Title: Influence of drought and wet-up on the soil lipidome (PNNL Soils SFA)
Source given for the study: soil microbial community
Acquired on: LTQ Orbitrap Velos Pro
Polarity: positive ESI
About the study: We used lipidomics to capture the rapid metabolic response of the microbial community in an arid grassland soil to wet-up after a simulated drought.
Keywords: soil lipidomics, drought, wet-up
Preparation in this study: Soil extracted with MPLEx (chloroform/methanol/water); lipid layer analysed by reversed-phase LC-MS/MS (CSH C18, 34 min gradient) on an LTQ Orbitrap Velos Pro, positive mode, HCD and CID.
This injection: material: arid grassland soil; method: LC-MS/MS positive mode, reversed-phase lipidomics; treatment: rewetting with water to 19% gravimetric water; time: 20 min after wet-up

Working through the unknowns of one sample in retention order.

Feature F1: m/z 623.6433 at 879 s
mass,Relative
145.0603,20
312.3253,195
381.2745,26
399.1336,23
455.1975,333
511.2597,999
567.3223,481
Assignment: Best ion formula, uncertain: C40H83N2O2+. A better scan would help confirm this. Some main peaks are unassigned, so the spectrum may be mixed.

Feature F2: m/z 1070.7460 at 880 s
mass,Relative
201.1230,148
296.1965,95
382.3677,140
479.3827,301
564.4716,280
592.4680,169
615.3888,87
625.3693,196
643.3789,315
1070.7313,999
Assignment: Not annotated.

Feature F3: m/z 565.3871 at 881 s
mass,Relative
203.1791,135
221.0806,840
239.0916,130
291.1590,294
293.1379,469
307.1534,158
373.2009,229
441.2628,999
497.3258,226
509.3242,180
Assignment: Ion C36H53O5+, likely [M+H]+ of C36H52O5; structure open.
Annotated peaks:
m/z 203.1791 C15H23+
m/z 221.0806 C12H13O4+
m/z 239.0916 C12H15O5+
m/z 291.1590 C17H23O4+
m/z 293.1379 C16H21O5+
m/z 307.1534 C17H23O5+
m/z 373.2009 C22H29O5+
m/z 441.2628 C27H37O5+
m/z 497.3258 C31H45O5+
m/z 509.3242 C32H45O5+
Ranked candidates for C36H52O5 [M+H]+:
0.14 CCC(C)C(=O)C12C(=O)C3=C(OC(C)(C)C4OC34)C(CC=C(C)C)(CC(CC=C(C)C)C1(C)CCC=C(C)C)C2=O (in silico)
0.86 other

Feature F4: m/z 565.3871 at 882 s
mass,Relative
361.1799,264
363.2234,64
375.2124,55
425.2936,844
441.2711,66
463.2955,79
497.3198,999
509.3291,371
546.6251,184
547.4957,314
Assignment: Best ion formula, uncertain: C36H53O5+. A better scan would help confirm this. Some main peaks are unassigned, so the spectrum may be mixed.

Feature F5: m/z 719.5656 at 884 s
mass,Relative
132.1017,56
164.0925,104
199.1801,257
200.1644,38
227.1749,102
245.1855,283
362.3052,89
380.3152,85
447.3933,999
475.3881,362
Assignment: Formula candidates: C41H75N4O6+ (89% of fragment height); C39H80N2O7P+ (89% of fragment height). Fragments with one fitting formula: 164.0925 C7H10N5+, 132.1017 C6H14NO2+.

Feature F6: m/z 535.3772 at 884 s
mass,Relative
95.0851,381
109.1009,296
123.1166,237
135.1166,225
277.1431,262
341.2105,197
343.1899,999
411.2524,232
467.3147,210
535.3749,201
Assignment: Best ion formula, uncertain: C35H51O4+.
Annotated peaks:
m/z 95.0851 C7H11+
m/z 109.1009 C8H13+
m/z 123.1166 C9H15+
m/z 135.1166 C10H15+
m/z 277.1431 C16H21O4+
m/z 341.2105 C22H29O3+
m/z 343.1899 C21H27O4+
m/z 411.2524 C26H35O4+
m/z 467.3147 C30H43O4+
m/z 535.3749 C35H51O4+ precursor

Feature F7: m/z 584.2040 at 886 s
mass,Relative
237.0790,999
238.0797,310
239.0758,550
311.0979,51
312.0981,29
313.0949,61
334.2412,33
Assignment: Formula candidates: C29H34N3O8S+ (95% of fragment height).

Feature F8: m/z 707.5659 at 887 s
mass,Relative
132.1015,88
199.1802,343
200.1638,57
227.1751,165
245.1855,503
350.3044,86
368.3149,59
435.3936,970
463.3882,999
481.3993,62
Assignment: Formula candidates: C38H80N2O7P+ (97% of fragment height). Fragments with one fitting formula: 132.1015 C6H14NO2+.

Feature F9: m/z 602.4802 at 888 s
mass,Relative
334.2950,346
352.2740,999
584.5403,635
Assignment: Best ion formula, uncertain: C34H68NO5S+. A better scan would help confirm this. Some main peaks are unassigned, so the spectrum may be mixed.

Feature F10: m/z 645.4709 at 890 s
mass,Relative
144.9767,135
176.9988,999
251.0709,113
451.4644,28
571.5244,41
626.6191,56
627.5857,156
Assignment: Best ion formula, uncertain: C39H65O7+. A better scan would help confirm this. Some main peaks are unassigned, so the spectrum may be mixed.

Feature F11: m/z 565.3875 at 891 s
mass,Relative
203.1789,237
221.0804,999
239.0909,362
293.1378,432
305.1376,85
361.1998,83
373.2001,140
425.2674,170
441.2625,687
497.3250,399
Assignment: Ion C36H53O5+, likely [M+H]+ of C36H52O5; structure open.
Annotated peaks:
m/z 203.1789 C15H23+
m/z 221.0804 C12H13O4+
m/z 239.0909 C12H15O5+
m/z 293.1378 C16H21O5+
m/z 305.1376 C17H21O5+
m/z 361.1998 C21H29O5+
m/z 373.2001 C22H29O5+
m/z 425.2674 C27H37O4+
m/z 441.2625 C27H37O5+
m/z 497.3250 C31H45O5+
Ranked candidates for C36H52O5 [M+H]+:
0.14 CCC(C)C(=O)C12C(=O)C3=C(OC(C)(C)C4OC34)C(CC=C(C)C)(CC(CC=C(C)C)C1(C)CCC=C(C)C)C2=O (in silico)
0.86 other

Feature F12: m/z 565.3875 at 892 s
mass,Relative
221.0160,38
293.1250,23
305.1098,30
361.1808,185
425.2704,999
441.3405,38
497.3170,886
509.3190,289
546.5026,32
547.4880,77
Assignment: Best ion formula, uncertain: C36H53O5+. A better scan would help confirm this. Some main peaks are unassigned, so the spectrum may be mixed.

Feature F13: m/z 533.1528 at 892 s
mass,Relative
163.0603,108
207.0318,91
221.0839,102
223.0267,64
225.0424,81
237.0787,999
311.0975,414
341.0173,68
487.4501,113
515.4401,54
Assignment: Formula candidates: C20H29N4O11S+ (87% of fragment height).

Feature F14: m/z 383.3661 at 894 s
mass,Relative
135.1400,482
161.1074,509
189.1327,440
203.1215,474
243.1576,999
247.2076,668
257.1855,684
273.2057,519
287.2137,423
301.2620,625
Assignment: Best ion formula, uncertain: C28H47+. A better scan would help confirm this. Some main peaks are unassigned, so the spectrum may be mixed.

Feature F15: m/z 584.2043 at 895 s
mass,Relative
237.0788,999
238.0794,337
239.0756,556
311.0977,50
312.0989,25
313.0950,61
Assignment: Formula candidates: C29H34N3O8S+ (100% of fragment height).

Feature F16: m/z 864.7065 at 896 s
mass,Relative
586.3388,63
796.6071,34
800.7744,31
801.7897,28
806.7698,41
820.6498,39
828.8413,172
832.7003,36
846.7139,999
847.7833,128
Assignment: Best ion formula, uncertain: C55H94NO6+. A better scan would help confirm this. Some main peaks are unassigned, so the spectrum may be mixed.

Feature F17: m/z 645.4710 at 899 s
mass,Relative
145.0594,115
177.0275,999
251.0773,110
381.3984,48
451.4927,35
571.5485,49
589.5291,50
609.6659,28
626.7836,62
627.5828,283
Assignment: Best ion formula, uncertain: C39H65O7+. A better scan would help confirm this. Some main peaks are unassigned, so the spectrum may be mixed.

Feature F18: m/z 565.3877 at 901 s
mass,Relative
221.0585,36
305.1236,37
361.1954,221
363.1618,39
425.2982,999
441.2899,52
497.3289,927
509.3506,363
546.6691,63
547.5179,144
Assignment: Best ion formula, uncertain: C36H53O5+. A better scan would help confirm this. Some main peaks are unassigned, so the spectrum may be mixed.

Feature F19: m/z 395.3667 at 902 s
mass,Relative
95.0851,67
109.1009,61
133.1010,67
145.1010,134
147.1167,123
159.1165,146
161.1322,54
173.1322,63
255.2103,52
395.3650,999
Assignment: Best ion formula, uncertain: C29H47+. Likely class: Steroids and steroid derivatives.
Annotated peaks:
m/z 95.0851 C7H11+
m/z 109.1009 C8H13+
m/z 133.1010 C10H13+
m/z 145.1010 C11H13+
m/z 147.1167 C11H15+
m/z 159.1165 C12H15+
m/z 161.1322 C12H17+
m/z 173.1322 C13H17+
m/z 255.2103 C19H27+
m/z 395.3650 C29H47+ precursor
Ranked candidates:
0.19 Ikshusterol, CCC(CCC(C)C1CCC2C3C(O)C=C4CC(O)CCC4(C)C3CCC12C)C(C)C as [M+H-2H2O]+
0.04 Stigmast-4-ene-3,6-diol, CCC(CCC(C)C1CCC2C3CC(O)C4=CC(O)CCC4(C)C3CCC12C)C(C)C as [M+H-2H2O]+
0.04 CCC(CCC(C)C1CCC2C3C=CC4=CC=CCC4(C)C3CCC12C)C(C)C as [M+H]+
0.73 other

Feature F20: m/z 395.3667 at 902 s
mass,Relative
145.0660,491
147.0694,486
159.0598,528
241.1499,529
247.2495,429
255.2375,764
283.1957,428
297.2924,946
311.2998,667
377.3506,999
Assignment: Best ion formula, uncertain: C29H47+. A better scan would help confirm this. Some main peaks are unassigned, so the spectrum may be mixed.

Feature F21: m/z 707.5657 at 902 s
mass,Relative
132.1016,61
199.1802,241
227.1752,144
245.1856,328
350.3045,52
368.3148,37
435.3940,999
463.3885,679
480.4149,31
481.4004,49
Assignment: Formula candidates: C38H80N2O7P+ (96% of fragment height). Fragments with one fitting formula: 132.1016 C6H14NO2+.

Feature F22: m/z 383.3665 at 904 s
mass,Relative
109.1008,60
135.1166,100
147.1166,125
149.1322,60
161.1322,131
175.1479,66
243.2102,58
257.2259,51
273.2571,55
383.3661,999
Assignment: The ion is C28H47+.
Annotated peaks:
m/z 109.1008 C8H13+
m/z 135.1166 C10H15+
m/z 147.1166 C11H15+
m/z 149.1322 C11H17+
m/z 161.1322 C12H17+
m/z 175.1479 C13H19+
m/z 243.2102 C18H27+
m/z 257.2259 C19H29+
m/z 273.2571 C20H33+
m/z 383.3661 C28H47+ precursor
Ranked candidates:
0.30 Campesterol, CC(C)C(C)CCC(C)C1CCC2C3CC=C4CC(O)CCC4(C)C3CCC12C as [M+H-H2O]+
0.04 6alpha-hydroxycampestanol, CC(C)C(C)CCC(C)C1CCC2C3CC(O)C4CC(O)CCC4(C)C3CCC12C as [M+H-2H2O]+
0.66 other

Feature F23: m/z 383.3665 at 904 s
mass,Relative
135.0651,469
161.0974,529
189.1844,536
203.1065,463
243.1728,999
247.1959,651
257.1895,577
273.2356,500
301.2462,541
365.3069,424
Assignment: The ion is C28H47+. A better scan would help confirm this. Some main peaks are unassigned, so the spectrum may be mixed.

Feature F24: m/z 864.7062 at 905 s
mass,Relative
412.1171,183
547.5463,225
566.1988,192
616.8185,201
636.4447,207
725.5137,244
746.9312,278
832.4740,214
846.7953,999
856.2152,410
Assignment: Best ion formula, uncertain: C55H94NO6+.

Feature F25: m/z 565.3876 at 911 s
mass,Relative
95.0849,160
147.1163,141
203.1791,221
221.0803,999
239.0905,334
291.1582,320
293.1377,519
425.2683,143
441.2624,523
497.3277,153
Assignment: Ion C36H53O5+, likely [M+H]+ of C36H52O5; structure open.
Annotated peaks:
m/z 95.0849 C7H11+
m/z 147.1163 C11H15+
m/z 203.1791 C15H23+
m/z 221.0803 C12H13O4+
m/z 239.0905 C12H15O5+
m/z 291.1582 C17H23O4+
m/z 293.1377 C16H21O5+
m/z 425.2683 C27H37O4+
m/z 441.2624 C27H37O5+
Ranked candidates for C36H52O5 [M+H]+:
0.14 CCC(C)C(=O)C12C(=O)C3=C(OC(C)(C)C4OC34)C(CC=C(C)C)(CC(CC=C(C)C)C1(C)CCC=C(C)C)C2=O (in silico)
0.86 other

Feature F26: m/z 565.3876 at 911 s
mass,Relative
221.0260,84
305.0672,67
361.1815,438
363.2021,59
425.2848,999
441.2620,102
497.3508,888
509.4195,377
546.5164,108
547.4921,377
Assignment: Best ion formula, uncertain: C36H53O5+. A better scan would help confirm this. Some main peaks are unassigned, so the spectrum may be mixed.

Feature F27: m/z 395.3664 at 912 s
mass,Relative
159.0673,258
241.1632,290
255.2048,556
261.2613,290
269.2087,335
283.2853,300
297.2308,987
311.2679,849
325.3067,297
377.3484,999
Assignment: Best ion formula, uncertain: C29H47+. A better scan would help confirm this. Some main peaks are unassigned, so the spectrum may be mixed.

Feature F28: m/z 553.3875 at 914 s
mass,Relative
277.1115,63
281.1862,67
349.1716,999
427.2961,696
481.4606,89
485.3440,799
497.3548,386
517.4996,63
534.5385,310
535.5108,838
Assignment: Best ion formula, uncertain: C35H53O5+. A better scan would help confirm this. Some main peaks are unassigned, so the spectrum may be mixed.

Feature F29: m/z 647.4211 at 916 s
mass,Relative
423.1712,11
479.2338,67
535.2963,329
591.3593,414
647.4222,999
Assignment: Formula candidates: C30H63O14+ (96% of fragment height). Neutral losses: C4H8 to 591.3593.

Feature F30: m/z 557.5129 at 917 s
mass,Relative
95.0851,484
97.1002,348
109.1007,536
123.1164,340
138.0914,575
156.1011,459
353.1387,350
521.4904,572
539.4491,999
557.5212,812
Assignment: Best ion formula, uncertain: C34H69O5+. A better scan would help confirm this.
